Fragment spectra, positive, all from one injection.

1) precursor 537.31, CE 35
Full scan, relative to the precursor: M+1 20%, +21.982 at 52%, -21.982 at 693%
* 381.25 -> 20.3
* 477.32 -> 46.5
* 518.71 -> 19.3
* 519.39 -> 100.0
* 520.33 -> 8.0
Best ion formula, uncertain: C33H46O4P+. This spectrum alone may not be enough to confirm it. Retention 19.4 min.

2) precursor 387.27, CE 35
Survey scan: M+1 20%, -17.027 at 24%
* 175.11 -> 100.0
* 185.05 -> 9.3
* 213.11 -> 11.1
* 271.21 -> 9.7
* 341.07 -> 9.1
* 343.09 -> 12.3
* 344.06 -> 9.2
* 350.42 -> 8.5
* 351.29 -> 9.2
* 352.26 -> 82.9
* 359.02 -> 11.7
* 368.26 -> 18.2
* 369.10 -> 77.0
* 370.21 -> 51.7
Best ion formula, uncertain: C17H35N6O4+. This spectrum alone may not be enough to confirm it. Retention 28.8 min.

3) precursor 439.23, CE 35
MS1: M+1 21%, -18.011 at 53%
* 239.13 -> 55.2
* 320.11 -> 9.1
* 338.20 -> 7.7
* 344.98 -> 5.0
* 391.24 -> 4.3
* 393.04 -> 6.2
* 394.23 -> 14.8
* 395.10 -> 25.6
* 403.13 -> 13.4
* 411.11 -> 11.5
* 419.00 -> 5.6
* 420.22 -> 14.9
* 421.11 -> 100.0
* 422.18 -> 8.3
Best ion formula, uncertain: C21H36NaO8+. This spectrum alone may not be enough to confirm it. Retention 34.5 min.

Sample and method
Organism or sample type: Homo sapiens
Mass spectrometer: Thermo LTQ XL
Preparation in this study: Sweat pooled, frozen, lyophilized; SDS-PAGE in 2 gels (175 ug peptides or 2 ug protein), slices excised, in-gel digested, reversed-phase nanoLC-MS/MS (Easy-Spray PepMap) on LTQ XL.
Fraction: gel slice 1
Method: gel loaded with 175ug_Peptide
Treatment: exercise on treadmill
Material: sweat
Sample metadata: chromatography: Reversed phase; Easy-Spray PepMap 50µm x 150µm, 100Å, 2µm
Title: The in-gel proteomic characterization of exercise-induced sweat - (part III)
